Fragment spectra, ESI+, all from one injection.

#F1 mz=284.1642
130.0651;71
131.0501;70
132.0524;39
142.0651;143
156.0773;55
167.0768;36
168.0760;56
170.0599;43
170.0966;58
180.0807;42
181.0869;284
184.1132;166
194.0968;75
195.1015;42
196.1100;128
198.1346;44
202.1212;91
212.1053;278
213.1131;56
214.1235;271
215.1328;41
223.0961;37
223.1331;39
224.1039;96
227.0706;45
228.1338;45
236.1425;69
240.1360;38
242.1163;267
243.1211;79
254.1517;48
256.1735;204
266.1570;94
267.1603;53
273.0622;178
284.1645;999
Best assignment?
Tentative composition C18H22NO2+. This scan alone may not settle the call. Retention 4.5 min.

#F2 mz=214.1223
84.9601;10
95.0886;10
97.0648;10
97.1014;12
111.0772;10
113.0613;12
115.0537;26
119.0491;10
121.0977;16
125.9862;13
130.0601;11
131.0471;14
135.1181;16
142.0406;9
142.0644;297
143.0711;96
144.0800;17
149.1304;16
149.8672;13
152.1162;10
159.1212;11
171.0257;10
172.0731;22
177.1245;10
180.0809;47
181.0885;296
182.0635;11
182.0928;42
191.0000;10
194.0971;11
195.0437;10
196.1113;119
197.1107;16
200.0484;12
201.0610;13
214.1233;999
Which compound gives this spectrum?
Ion C14H16NO+, likely [M+H]+ of C14H15NO; structure open. Confidence 0.74. Retention 4.5 min.
Assigned peaks: 214.1233 C14H16NO+ (precursor); 196.1113 C14H14N+ loss of H2O; 181.0885 C13H11N+•; 180.0809 C13H10N+ loss of CH6O; 144.0800 C10H10N+ loss of C4H6O; 142.0644 C10H8N+ loss of C4H8O; 115.0537 C9H7+ loss of C5H9NO

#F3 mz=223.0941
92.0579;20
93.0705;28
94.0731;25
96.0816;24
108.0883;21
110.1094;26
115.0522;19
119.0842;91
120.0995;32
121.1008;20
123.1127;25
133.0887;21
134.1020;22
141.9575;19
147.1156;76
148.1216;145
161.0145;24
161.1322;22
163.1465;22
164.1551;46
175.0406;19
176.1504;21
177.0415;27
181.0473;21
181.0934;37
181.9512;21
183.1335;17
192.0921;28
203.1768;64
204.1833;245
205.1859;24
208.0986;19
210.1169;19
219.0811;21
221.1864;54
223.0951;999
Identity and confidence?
By mass alone: 121.1008 C9H13+. Retention 4.5 min.

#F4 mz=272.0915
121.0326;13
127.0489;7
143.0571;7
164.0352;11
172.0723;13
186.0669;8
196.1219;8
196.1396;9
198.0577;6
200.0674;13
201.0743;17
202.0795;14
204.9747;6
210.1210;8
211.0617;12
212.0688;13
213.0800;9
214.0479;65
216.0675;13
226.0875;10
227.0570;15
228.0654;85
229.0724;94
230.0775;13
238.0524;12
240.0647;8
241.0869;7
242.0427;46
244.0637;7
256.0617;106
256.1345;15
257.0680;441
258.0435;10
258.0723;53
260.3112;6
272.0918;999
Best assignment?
Tentative composition C15H14NO4+. This scan alone may not settle the call. Confidence 0.81. Retention 4.8 min.
Assigned peaks: 272.0918 C15H14NO4+ (precursor); 257.0680 C14H11NO4+•; 229.0724 C13H11NO3+•; 228.0654 C13H10NO3+ loss of C2H4O

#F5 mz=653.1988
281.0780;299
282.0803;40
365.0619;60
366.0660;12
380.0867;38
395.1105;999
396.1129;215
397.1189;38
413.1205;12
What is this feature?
Ranked ion formulas (unconfirmed): C30H38O14P+ 0.35. Retention 4.9 min.

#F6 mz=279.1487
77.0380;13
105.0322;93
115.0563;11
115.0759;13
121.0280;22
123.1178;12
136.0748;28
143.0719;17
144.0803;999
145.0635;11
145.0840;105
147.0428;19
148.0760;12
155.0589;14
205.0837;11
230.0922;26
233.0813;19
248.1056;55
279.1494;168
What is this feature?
Ion C18H19N2O+, likely [M+H]+ of C18H18N2O; structure open. This scan alone may not settle the call. Confidence 0.82. Retention 4.9 min.
Assigned peaks: 279.1494 C18H19N2O+ (precursor); 248.1056 C17H14NO+ loss of CH5N; 144.0803 C10H10N+
Ranked candidates for C18H18N2O [M+H]+: N-[2-(1H-indol-3-yl)ethyl]-2-phenylacetamide, O=C(Cc1ccccc1)NCCc1c[nH]c2ccccc12 16%; other 84%

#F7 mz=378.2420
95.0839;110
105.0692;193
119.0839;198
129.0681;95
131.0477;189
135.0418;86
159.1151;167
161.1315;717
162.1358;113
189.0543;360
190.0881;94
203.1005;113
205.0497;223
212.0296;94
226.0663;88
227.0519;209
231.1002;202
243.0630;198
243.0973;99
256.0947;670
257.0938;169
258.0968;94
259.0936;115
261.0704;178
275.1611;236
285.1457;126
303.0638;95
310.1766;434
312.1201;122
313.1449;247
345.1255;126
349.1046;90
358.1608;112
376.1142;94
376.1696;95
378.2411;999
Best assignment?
Tentative composition C25H32NO2+. This scan alone may not settle the call. Some main peaks are unassigned, so the spectrum may be mixed. Retention 4.9 min.

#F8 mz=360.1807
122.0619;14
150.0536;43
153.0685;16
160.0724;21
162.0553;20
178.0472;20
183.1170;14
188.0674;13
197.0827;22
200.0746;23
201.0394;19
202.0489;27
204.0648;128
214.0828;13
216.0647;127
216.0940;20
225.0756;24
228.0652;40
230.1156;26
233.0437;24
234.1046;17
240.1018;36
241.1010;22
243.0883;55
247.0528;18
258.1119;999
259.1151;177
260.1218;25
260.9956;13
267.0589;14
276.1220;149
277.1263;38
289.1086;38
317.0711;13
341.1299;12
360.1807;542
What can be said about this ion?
Tentative composition C20H26NO5+. Confidence 0.74. Retention 5.0 min.
Assigned peaks: 360.1807 C20H26NO5+ (precursor); 276.1220 C15H18NO4+ loss of C5H8O; 258.1119 C15H16NO3+; 228.0652 C13H10NO3+; 216.0647 C12H10NO3+; 204.0648 C11H10NO3+

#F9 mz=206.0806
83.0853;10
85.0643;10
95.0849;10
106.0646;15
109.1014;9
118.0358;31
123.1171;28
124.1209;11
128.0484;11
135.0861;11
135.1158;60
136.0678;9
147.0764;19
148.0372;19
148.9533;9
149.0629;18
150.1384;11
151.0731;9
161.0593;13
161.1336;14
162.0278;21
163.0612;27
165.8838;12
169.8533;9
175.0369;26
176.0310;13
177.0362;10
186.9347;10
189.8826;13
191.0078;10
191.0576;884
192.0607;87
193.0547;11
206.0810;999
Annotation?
Tentative composition C11H12NO3+. This scan alone may not settle the call. Confidence 0.83. Retention 5.0 min.
Assigned peaks: 206.0810 C11H12NO3+ (precursor); 191.0576 C10H9NO3+•

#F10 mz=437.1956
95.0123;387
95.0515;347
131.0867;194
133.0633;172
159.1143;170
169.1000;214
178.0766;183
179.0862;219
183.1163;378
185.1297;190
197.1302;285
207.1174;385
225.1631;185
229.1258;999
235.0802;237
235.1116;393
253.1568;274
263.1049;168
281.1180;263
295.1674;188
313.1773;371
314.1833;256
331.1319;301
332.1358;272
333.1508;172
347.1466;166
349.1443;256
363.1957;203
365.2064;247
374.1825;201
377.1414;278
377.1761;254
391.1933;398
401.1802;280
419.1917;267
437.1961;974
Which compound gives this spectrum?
Tentative composition C26H29O6+. Retention 5.1 min.

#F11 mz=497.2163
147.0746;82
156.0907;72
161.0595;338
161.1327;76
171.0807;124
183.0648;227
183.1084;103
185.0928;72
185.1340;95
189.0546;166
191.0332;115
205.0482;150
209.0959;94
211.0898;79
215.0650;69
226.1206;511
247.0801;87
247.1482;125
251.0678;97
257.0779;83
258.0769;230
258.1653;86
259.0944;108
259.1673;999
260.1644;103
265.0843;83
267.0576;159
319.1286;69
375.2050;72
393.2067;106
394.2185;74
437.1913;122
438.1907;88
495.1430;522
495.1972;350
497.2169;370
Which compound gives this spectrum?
Tentative composition C28H33O8+. Retention 5.1 min.

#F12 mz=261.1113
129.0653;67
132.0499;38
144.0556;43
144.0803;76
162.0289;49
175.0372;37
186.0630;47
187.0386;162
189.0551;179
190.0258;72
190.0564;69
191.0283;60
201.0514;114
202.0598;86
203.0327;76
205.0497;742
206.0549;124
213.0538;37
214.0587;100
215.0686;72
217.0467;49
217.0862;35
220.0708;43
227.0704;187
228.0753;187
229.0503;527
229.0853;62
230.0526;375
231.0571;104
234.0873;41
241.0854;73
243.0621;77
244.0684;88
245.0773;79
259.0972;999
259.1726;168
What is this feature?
The ion is C15H17O4+. This scan alone may not settle the call. Retention 5.1 min.

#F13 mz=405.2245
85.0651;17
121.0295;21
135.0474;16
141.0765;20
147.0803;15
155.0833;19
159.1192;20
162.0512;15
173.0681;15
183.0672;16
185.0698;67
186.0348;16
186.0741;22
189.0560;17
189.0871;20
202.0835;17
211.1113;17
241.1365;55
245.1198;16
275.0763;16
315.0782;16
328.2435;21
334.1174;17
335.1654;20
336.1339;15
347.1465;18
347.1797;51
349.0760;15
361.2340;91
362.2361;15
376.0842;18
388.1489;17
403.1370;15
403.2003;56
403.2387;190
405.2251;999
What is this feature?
Tentative composition C21H34NaO6+. Retention 5.2 min.

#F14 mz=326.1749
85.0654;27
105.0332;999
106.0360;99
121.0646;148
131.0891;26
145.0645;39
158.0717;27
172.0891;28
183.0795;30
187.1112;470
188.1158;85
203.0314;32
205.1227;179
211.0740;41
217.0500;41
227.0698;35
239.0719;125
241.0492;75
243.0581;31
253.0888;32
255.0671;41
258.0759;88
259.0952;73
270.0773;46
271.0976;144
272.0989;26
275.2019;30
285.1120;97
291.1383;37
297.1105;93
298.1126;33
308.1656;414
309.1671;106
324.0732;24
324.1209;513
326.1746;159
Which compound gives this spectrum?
Tentative composition C20H24NO3+. This ion alone may not settle the call. Confidence 0.82. Retention 5.3 min.
Assigned peaks: 326.1746 C20H24NO3+ (precursor); 211.0740 C14H11O2+; 205.1227 C13H17O2+; 187.1112 C13H15O+; 121.0646 C8H9O+; 105.0332 C7H5O+

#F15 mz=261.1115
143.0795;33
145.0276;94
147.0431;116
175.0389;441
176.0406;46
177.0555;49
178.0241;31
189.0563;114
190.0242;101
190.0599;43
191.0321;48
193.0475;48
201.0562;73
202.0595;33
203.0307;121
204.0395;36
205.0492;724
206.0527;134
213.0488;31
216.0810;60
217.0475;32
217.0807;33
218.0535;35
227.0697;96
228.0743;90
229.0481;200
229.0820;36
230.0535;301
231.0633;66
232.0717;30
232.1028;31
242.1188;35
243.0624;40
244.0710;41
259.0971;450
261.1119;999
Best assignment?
The ion is C15H17O4+. This scan alone may not settle the call. Retention 5.5 min.

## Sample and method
Organism or sample type: Citrus sinensis
Instrument: maXis 4G
Preparation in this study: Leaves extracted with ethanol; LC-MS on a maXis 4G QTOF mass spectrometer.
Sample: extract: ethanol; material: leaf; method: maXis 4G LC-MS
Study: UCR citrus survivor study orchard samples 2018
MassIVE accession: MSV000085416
